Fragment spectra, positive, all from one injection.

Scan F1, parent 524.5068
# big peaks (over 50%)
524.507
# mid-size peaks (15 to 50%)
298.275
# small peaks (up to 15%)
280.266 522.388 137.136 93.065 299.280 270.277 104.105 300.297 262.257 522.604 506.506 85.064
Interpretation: Tentative composition C33H66NO3+. This scan alone may not settle the call. Confidence 0.75. Retention 12.2 min.
Fragment ions: 85.064 C5H9O+; 270.277 C17H36NO+; 280.266 C18H34NO+; 298.275 C18H36NO2+; 524.507 C33H66NO3+ (precursor)

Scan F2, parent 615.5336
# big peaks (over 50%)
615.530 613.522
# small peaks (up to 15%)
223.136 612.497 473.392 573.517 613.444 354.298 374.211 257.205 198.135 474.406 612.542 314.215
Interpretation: Tentative composition C40H71O4+. This scan alone may not settle the call. Retention 12.6 min.

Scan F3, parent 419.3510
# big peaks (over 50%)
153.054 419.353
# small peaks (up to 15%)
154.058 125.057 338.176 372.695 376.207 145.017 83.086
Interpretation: Tentative composition C27H47O3+. This scan alone may not settle the call. Confidence 0.79. Retention 12.6 min.
Fragment ions: 153.054 C8H9O3+; 419.353 C27H47O3+ (precursor)

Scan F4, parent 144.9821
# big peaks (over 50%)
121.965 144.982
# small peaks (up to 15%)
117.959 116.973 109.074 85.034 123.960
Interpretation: Reads as inorganic or metal-containing ion. Confidence 0.80. Retention 12.4 min.

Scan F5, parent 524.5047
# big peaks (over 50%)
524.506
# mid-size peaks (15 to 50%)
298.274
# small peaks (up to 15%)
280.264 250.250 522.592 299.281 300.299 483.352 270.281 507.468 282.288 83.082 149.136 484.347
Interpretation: Tentative composition C33H66NO3+. Retention 12.2 min.

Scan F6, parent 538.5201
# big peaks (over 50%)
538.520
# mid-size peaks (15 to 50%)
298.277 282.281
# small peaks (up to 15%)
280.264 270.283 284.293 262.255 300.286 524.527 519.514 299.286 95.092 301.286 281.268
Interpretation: Tentative composition C34H68NO3+. Retention 12.8 min.

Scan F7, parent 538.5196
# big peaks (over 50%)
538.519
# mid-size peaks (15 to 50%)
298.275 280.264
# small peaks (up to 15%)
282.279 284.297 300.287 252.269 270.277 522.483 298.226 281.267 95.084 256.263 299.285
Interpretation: Tentative composition C34H68NO3+. Confidence 0.89. Retention 12.9 min.
Fragment ions: 95.084 C7H11+; 252.269 C17H34N+; 256.263 C16H34NO+; 270.277 C17H36NO+; 280.264 C18H34NO+; 282.279 C18H36NO+; 284.297 C18H38NO+; 298.275 C18H36NO2+; 300.287 C18H38NO2+; 522.483 C33H64NO3+ (loss of CH4); 538.519 C34H68NO3+ (precursor)

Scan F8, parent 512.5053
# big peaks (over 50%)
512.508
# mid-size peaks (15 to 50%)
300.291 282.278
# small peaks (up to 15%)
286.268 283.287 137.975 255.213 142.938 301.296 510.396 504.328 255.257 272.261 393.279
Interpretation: Tentative composition C32H66NO3+. Confidence 0.80. Retention 12.4 min.
Fragment ions: 282.278 C18H36NO+; 300.291 C18H38NO2+; 512.508 C32H66NO3+ (precursor)

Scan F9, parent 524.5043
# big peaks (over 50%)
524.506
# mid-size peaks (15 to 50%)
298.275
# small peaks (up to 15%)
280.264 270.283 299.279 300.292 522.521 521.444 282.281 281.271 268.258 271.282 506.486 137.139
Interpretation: Tentative composition C33H66NO3+. Confidence 0.76. Retention 12.4 min.
Fragment ions: 280.264 C18H34NO+; 298.275 C18H36NO2+; 300.292 C18H38NO2+; 524.506 C33H66NO3+ (precursor)

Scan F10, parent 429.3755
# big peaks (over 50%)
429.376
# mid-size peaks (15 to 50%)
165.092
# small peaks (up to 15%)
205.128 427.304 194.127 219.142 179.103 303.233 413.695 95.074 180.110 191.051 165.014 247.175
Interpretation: Tentative composition C29H49O2+. Retention 12.8 min.

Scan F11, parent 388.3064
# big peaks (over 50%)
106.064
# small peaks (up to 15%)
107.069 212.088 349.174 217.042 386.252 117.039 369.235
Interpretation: Ranked ion formulas (unconfirmed): C21H42NO5+ (54% of fragment height). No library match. Retention 12.8 min.

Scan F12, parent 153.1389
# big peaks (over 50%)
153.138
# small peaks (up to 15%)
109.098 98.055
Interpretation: Tentative composition C9H17N2+. This scan alone may not settle the call. Retention 12.4 min.

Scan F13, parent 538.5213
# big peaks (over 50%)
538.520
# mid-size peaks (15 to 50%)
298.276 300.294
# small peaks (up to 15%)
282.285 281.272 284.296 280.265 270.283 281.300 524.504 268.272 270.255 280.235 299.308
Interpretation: Tentative composition C34H68NO3+. Retention 12.8 min.

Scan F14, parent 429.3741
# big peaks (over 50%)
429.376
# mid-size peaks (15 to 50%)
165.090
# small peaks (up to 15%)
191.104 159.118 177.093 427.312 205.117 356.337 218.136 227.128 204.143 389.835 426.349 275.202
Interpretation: The ion is C29H49O2+. Retention 12.8 min.

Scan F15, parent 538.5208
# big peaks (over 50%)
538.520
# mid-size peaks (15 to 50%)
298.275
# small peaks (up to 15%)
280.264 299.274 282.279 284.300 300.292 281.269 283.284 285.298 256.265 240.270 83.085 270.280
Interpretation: Probably Cer 34:1;O2, C34H67NO3, as [M+H]+. Confidence 0.78. Retention 12.9 min.
Fragment ions: 83.085 C6H11+; 240.270 C16H34N+; 256.265 C16H34NO+; 270.280 C17H36NO+; 280.264 C18H34NO+; 282.279 C18H36NO+; 298.275 C18H36NO2+; 538.520 C34H68NO3+ (precursor)

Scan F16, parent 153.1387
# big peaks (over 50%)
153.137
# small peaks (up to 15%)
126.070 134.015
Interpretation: Tentative composition C9H17N2+. This scan alone may not settle the call. Retention 12.4 min.

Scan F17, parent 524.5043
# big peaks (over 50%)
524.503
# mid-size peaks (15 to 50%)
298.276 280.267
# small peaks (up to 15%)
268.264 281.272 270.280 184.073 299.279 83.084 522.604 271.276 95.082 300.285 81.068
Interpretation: Tentatively the lipid Cer 33:1;O2 (C33H65NO3, [M+H]+). Retention 12.4 min.

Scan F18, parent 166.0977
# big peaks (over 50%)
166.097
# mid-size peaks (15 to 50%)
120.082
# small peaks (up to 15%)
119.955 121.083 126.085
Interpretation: Tentative composition C8H12N3O+. This scan alone may not settle the call. Retention 12.6 min.

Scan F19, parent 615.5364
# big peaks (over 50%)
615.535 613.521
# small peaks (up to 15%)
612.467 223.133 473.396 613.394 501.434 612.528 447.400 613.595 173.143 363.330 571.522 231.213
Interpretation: Tentative composition C40H71O4+. Retention 12.7 min.

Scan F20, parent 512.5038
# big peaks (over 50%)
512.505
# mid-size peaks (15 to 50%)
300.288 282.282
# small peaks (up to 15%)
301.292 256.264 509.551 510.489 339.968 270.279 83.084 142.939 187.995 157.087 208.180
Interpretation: Tentative composition C32H66NO3+. Retention 12.4 min.

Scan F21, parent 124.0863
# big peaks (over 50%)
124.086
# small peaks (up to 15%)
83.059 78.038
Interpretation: The ion is C6H10N3+. This scan alone may not settle the call. Confidence 0.92. Retention 12.3 min.
Fragment ions: 83.059 C4H7N2+ (loss of C2H3N); 124.086 C6H10N3+ (precursor)

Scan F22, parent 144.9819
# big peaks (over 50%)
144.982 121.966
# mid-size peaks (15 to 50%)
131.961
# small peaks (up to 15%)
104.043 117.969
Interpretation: Reads as inorganic or metal-containing ion. This scan alone may not settle the call. Confidence 0.77. Retention 12.4 min.

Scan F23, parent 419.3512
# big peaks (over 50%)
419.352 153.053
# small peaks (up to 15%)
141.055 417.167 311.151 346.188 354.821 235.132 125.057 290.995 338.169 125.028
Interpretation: Tentative composition C27H47O3+. This scan alone may not settle the call. Retention 12.5 min.

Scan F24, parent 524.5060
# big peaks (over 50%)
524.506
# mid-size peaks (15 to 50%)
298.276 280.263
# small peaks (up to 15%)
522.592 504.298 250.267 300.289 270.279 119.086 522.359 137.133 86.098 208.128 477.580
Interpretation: Tentative composition C33H66NO3+. This scan alone may not settle the call. Retention 12.2 min.

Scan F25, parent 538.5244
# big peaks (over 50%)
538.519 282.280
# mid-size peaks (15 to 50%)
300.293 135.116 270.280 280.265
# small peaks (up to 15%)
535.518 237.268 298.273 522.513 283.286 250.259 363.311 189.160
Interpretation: Tentative composition C34H68NO3+. Retention 12.8 min.

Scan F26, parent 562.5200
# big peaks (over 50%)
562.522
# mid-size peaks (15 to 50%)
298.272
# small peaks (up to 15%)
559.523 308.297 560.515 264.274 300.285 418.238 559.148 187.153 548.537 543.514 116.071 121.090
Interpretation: Low-mass fragments fit 116.071 C5H10NO2+. No confident formula. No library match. Retention 12.2 min.

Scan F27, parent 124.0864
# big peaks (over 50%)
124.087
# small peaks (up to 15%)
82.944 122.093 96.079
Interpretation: Tentative composition C6H10N3+. This scan alone may not settle the call. Retention 12.3 min.

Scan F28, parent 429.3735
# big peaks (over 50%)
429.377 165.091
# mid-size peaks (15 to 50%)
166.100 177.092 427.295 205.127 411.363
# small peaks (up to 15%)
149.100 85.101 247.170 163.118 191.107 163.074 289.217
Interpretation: Losses from the precursor: H2O to 411.363. Ranked ion formulas (unconfirmed): C29H49O2+ (57% of fragment height); C24H49N2O4+ (50% of fragment height). Assuming C29H49O2+: main product ions: 411.363 C29H47O+, 289.217 C19H29O2+, 247.170 C16H23O2+, 191.107 C12H15O2+, 177.092 C11H13O2+, 165.091 C10H13O2+, 163.074 C10H11O2+, 85.101 C6H13+. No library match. Retention 12.8 min.

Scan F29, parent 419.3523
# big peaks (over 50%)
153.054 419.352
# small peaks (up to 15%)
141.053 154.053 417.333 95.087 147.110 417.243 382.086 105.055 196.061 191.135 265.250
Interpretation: Tentative composition C27H47O3+. This scan alone may not settle the call. Confidence 0.79. Retention 12.5 min.
Fragment ions: 153.054 C8H9O3+; 419.352 C27H47O3+ (precursor)

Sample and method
Organism or sample type: Mus musculus
Mass spectrometer: maXis
Preparation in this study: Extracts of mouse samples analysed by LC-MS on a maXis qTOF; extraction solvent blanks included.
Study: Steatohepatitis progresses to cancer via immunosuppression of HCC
Keywords: HCC, NAFLD, NASH
